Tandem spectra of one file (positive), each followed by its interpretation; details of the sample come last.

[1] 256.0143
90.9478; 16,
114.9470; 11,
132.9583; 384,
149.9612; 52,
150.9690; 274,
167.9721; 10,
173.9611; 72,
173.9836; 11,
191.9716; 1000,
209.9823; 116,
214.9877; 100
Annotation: Likely inorganic or metal-containing ion. RT = 3.5 min

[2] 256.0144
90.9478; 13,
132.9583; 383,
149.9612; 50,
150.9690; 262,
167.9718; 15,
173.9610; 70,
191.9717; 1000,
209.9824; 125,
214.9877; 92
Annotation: Likely inorganic or metal-containing ion. RT = 3.8 min

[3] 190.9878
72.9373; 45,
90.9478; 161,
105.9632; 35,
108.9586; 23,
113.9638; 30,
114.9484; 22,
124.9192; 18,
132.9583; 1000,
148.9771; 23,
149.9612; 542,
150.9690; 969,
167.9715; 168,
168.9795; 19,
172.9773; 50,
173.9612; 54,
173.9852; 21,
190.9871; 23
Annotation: Likely inorganic or metal-containing ion. RT = 3.9 min

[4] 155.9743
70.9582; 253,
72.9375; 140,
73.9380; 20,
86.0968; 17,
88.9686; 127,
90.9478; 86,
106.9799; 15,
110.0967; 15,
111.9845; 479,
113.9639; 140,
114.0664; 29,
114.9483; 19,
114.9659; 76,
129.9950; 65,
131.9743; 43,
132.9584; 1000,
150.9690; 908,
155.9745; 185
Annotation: Likely inorganic or metal-containing ion. RT = 4.0 min

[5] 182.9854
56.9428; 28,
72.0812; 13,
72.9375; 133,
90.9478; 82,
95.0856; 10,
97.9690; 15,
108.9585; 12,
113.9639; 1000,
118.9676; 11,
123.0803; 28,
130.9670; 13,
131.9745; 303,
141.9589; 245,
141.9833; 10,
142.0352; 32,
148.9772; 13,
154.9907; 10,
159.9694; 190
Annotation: Likely inorganic or metal-containing ion. RT = 4.0 min

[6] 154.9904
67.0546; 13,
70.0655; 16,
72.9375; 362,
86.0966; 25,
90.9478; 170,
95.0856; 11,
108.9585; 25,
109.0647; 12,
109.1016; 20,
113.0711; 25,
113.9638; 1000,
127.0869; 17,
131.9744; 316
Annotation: Likely inorganic or metal-containing ion. RT = 4.8 min

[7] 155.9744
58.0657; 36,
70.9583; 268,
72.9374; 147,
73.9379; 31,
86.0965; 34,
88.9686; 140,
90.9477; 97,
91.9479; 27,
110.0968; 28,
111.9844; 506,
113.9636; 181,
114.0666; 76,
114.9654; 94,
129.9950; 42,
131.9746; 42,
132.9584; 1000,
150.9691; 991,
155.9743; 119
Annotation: Likely inorganic or metal-containing ion. RT = 4.8 min

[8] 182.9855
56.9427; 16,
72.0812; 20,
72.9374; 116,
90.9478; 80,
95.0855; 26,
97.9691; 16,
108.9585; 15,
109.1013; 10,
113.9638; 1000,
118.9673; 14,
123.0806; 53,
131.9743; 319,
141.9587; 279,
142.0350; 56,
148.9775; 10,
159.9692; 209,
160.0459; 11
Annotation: Likely inorganic or metal-containing ion. RT = 4.9 min

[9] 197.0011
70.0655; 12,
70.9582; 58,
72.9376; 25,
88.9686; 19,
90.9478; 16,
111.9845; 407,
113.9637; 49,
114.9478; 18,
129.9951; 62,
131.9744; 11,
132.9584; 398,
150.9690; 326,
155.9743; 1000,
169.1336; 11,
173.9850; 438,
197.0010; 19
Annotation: Likely inorganic or metal-containing ion. RT = 5.7 min

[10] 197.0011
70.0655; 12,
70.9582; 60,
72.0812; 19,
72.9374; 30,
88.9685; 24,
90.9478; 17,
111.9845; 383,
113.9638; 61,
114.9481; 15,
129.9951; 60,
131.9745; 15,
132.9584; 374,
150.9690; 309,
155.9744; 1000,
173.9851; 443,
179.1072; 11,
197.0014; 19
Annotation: Likely inorganic or metal-containing ion. RT = 6.2 min

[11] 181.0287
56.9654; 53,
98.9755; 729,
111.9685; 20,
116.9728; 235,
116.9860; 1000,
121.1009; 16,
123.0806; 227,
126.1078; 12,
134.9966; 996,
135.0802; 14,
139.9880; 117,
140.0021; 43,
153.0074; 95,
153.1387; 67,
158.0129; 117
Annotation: Likely inorganic or metal-containing ion. RT = 8.6 min

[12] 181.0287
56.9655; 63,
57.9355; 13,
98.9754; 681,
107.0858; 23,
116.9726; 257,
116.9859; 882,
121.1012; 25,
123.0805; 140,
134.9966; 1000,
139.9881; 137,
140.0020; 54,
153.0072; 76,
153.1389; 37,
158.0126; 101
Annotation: Likely inorganic or metal-containing ion. RT = 9.7 min

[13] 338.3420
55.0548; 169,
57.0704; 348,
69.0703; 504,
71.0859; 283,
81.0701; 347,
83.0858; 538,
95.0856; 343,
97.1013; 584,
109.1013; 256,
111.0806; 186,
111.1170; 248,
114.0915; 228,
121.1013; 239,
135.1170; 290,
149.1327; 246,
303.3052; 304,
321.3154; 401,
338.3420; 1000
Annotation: C22H44NO+; most likely C22H43NO as [M+H]+. No structure assigned. RT = 11.3 min.
Annotated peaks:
- 55.0548 C4H7+
- 57.0704 C4H9+
- 69.0703 C5H9+
- 71.0859 C5H11+
- 81.0701 C6H9+
- 83.0858 C6H11+
- 95.0856 C7H11+
- 97.1013 C7H13+
- 109.1013 C8H13+
- 111.0806 C7H11O+
- 111.1170 C8H15+
- 114.0915 C6H12NO+
- 121.1013 C9H13+
- 135.1170 C10H15+
- 149.1327 C11H17+
- 303.3052 C22H39+ loss of H2O + NH3
- 321.3154 C22H41O+ loss of NH3
- 338.3420 C22H44NO+ (precursor)

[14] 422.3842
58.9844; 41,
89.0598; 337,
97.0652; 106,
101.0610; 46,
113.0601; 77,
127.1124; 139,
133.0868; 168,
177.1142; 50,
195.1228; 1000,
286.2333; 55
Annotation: C23H52NO5+; most likely C23H48O5 as [M+NH4]+. No structure assigned. RT = 12.4 min.
Structure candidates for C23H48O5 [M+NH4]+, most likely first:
- 2-[2-[2-(2-pentadecoxyethoxy)ethoxy]ethoxy]ethanol, CCCCCCCCCCCCCCCOCCOCCOCCOCCO (48%)
- not listed (52%)
Annotated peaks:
- 97.0652 C6H9O+
- 113.0601 C6H9O2+
- 127.1124 C8H15O+
- 195.1228 C8H19O5+

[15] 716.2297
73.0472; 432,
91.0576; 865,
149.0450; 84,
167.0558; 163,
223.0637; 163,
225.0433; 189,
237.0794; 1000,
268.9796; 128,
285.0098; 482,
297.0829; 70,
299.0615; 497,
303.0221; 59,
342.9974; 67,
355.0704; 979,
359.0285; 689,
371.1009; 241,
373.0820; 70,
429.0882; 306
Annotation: Likely siloxane background ion. RT = 12.8 min

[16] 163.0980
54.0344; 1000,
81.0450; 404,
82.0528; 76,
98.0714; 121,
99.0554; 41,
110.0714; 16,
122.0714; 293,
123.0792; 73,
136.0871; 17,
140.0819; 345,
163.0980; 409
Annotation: C8H11N4+; most likely C8H10N4 as [M+H]+. No structure assigned. RT = 13.3 min.
Annotated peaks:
- 54.0344 C3H4N+
- 81.0450 C4H5N2+ loss of C4H6N2
- 98.0714 C4H8N3+ loss of C4H3N
- 122.0714 C6H8N3+ loss of C2H3N
- 163.0980 C8H11N4+ (precursor)

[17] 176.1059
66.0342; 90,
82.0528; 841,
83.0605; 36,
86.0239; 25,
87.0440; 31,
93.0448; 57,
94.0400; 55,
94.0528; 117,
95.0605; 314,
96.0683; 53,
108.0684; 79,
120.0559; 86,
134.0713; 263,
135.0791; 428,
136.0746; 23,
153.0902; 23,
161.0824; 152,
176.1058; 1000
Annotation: By mass alone: 161.0824 C8H9N4+, 134.0713 C7H8N3+, 120.0559 C6H6N3+, 66.0342 C4H4N+. No formula scored well. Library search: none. RT = 14.3 min

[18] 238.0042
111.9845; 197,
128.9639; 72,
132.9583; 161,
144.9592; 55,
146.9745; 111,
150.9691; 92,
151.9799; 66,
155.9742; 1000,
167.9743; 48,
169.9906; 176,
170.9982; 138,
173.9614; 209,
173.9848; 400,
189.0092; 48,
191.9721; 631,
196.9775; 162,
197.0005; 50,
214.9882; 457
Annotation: Likely inorganic or metal-containing ion. RT = 14.4 min

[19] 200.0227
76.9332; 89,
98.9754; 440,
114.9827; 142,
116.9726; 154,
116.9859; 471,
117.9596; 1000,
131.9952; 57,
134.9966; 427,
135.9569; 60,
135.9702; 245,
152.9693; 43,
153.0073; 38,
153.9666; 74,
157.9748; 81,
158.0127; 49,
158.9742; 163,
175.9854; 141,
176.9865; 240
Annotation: Likely inorganic or metal-containing ion. RT = 14.4 min

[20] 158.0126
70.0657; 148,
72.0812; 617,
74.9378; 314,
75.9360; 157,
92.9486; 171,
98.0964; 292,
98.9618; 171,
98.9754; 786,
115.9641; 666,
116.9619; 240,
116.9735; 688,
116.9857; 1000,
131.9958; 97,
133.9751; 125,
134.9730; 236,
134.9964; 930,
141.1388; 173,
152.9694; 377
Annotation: Likely inorganic or metal-containing ion. RT = 14.5 min

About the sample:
Mass spectrometer: Q Exactive
This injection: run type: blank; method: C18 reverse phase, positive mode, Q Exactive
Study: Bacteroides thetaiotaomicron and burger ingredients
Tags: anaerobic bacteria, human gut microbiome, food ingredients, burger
